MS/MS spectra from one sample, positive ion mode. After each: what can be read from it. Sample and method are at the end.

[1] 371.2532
strong (>30%): 371.253 [C19H35N2O5+ precursor]
medium (5-30%): 335.231 [C19H31N2O3+ (loss of 2 H2O)] 353.241 [C19H33N2O4+ (loss of H2O)] 354.245
weak (<5%): 129.068 145.101 [C11H13+] 157.099 159.115 169.103 [C13H13+] 170.107 173.134 183.113 [C9H15N2O2+] 185.133 [C14H17+] 209.112 [C7H17N2O5+] 211.145 [C11H19N2O2+] 213.163 [C16H21+] 225.161 [C12H21N2O2+] 227.145 [C16H19O+] 229.155 [C11H21N2O3+] 235.147 239.177 [C13H23N2O2+] 245.155 [C16H21O2+] 252.183 255.169 [C13H23N2O3+] 259.166 [C12H23N2O4+] 271.164 [C13H23N2O4+] 299.126 335.108
-> Ion formula probably C19H35N2O5+. This scan alone may not settle the call. Confidence 0.73. RT = 4.5 min

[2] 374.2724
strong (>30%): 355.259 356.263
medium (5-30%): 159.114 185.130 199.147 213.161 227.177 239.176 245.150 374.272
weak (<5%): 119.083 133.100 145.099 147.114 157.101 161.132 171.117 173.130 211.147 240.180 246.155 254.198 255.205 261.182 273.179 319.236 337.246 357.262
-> Ion formula probably C23H36NO3+. This scan alone may not settle the call. Some main peaks are unassigned, so the spectrum may be mixed. RT = 4.5 min

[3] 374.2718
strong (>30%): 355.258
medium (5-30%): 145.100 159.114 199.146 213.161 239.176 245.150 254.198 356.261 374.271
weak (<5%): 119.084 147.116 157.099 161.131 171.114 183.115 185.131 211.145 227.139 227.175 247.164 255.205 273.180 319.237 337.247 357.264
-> Ion formula probably C23H36NO3+. This scan alone may not settle the call. Some main peaks are unassigned, so the spectrum may be mixed. RT = 4.6 min

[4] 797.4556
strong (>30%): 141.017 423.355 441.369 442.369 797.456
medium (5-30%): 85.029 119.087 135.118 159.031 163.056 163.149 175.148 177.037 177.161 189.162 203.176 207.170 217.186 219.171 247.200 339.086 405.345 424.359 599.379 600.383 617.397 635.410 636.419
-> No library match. No confident formula. By mass alone: 163.149 C12H19+, 85.029 C4H5O2+. RT = 4.7 min

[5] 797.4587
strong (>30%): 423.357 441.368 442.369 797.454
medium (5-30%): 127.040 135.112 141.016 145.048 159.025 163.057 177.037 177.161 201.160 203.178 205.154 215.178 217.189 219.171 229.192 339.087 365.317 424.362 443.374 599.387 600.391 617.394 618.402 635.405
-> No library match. No confident formula. Neutral losses: C6H10O5 to 635.405, C6H12O6 to 617.394. By mass alone: 135.112 C5H15N2O2+. RT = 4.7 min

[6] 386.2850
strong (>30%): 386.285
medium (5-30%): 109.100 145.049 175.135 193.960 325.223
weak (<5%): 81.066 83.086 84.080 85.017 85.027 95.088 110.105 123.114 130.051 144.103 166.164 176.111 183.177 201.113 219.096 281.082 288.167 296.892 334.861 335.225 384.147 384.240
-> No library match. No confident formula. By mass alone: 144.103 C7H14NO2+, 84.080 C5H10N+, 83.086 C6H11+. Often a marker: 84.080 (lysine or pipecolate immonium); isomers are possible. RT = 4.8 min

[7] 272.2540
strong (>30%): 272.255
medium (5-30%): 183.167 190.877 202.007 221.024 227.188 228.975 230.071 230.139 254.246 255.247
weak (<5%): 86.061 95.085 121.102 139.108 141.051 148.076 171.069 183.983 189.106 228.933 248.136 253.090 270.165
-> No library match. No confident formula. RT = 4.9 min

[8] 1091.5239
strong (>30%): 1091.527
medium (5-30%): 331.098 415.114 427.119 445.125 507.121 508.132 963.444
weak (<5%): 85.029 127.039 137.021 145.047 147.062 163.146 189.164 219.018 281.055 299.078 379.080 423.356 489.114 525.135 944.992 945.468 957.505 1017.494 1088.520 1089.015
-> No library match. No confident formula. Neutral losses: C6H10O4 to 945.468. By mass alone: 85.029 C4H5O2+. RT = 4.9 min

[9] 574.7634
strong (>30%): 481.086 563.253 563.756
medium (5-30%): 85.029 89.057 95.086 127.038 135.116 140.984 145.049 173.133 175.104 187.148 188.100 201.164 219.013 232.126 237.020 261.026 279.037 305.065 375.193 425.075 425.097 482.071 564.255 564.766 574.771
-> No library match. No confident formula. By mass alone: 173.133 C13H17+, 95.086 C7H11+, 85.029 C4H5O2+. RT = 4.9 min

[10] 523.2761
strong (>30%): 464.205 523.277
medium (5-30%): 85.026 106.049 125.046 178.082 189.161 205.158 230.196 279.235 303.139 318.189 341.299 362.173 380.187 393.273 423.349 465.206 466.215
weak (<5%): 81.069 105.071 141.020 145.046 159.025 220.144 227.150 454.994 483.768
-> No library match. No confident formula. Neutral losses: C3H9N to 464.205. By mass alone: 106.049 C3H8NO3+. RT = 5.0 min

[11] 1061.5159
strong (>30%): 477.115 1061.513 [C51H81O23+ precursor]
medium (5-30%): 145.046 269.062 301.085 [C20H13O3+] 415.112 478.121 961.505 [C47H77O20+] 986.978 1058.514 1059.042
weak (<5%): 119.009 137.020 147.061 181.011 251.051 331.055 385.105 [C24H17O5+] 397.109 [C25H17O5+] 416.083 423.353 477.048 478.075 549.695 607.392 1005.064 1059.527 1059.955
-> Ion formula probably C51H81O23+. Confidence 0.56. RT = 5.0 min

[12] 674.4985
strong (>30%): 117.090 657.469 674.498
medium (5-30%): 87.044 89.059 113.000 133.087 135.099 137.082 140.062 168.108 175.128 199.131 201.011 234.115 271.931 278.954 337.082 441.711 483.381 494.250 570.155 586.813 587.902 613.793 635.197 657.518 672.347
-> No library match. No confident formula. Neutral losses: NH3 to 657.469. By mass alone: 89.059 C4H9O2+, 87.044 C4H7O2+. Often a marker: 89.059 (polyethylene glycol unit); isomers are possible. RT = 5.1 min

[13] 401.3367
strong (>30%): 383.326 [C22H43N2O3+ (loss of H2O)]
medium (5-30%): 109.102 [C8H13+] 127.110 189.162 201.161 [C10H21N2O2+] 215.173 243.206 [C13H27N2O2+] 365.316 [C22H41N2O2+ (loss of 2 H2O)] 384.333 399.306 401.339 [C22H45N2O4+ precursor]
weak (<5%): 95.085 135.112 145.093 147.117 149.128 163.147 175.143 176.148 202.160 216.182 229.194 257.228 273.220 289.249 [C15H33N2O3+] 366.319 385.334 399.271
-> Ion formula probably C22H45N2O4+. This scan alone may not settle the call. Confidence 0.78. RT = 5.3 min

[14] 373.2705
strong (>30%): 337.247 [C19H33N2O3+ (loss of 2 H2O)] 355.257 [C19H35N2O4+ (loss of H2O)] 356.264 373.268 [C19H37N2O5+ precursor]
medium (5-30%): 79.053 81.069 [C6H9+] 83.087 [C6H11+] 85.027 121.986 123.112 132.087 145.097 [C6H13N2O2+] 163.077 163.132 [C8H19O3+] 173.132 [C13H17+] 187.004 200.127 [C10H18NO3+] 201.173 205.017 207.138 213.168 229.156 [C11H21N2O3+] 254.142 267.204 319.233 321.254 357.265 371.207
-> [M+H]+ of C19H36N2O5; best candidate, uncertain: Lipoxamycin, CC(C)CCCC(=O)CCCCCCC(=O)CCN(O)C(=O)C(N)CO. This scan alone may not settle the call. Confidence 0.61. RT = 5.3 min.
Structure candidates for C19H36N2O5 [M+H]+, most likely first: Lipoxamycin, CC(C)CCCC(=O)CCCCCCC(=O)CCN(O)C(=O)C(N)CO: 61%; not listed: 39%

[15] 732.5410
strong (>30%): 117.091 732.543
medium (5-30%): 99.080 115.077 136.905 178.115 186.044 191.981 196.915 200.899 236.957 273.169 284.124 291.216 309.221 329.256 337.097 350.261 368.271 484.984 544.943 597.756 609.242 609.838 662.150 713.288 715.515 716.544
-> Ion formula probably C36H78NO13+. This scan alone may not settle the call. RT = 5.4 min

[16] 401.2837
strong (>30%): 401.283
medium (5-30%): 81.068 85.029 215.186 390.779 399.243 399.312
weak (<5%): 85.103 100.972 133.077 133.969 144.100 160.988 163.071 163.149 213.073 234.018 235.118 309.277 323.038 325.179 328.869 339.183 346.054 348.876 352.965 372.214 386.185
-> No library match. No confident formula. By mass alone: 163.149 C12H19+, 85.029 C4H5O2+. RT = 5.5 min

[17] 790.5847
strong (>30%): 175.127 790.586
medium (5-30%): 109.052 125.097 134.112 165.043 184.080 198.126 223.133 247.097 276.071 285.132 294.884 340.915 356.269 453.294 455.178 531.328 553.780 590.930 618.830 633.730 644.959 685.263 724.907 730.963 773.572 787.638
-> Ion formula probably C39H84NO14+. Another ion of the same compound would help confirm this. Some main peaks are unassigned, so the spectrum may be mixed. RT = 5.7 min

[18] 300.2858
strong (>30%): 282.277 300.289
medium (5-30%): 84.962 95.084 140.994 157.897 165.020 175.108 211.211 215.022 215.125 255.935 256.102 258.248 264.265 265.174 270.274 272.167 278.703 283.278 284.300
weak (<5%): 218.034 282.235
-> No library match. No confident formula. Neutral losses: H2O to 282.277, CH2O to 270.274. RT = 5.7 min

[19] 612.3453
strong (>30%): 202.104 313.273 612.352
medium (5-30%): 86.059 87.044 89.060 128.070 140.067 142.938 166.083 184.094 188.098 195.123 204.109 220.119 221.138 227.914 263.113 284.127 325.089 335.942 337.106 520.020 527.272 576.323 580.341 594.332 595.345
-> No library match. No confident formula. Neutral losses: H2O to 594.332, 2 H2O to 576.323. By mass alone: 89.060 C4H9O2+, 87.044 C4H7O2+. RT = 5.8 min

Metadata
Species: Homo sapiens
Instrument: impact
Study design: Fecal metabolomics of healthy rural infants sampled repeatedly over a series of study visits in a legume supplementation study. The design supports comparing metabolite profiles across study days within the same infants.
Extract: ethanol-water (9:1)
Clinical group: healthy
Method: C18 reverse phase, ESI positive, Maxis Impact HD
Material: feces
Time: day 12
Project: Malawi Legume Study
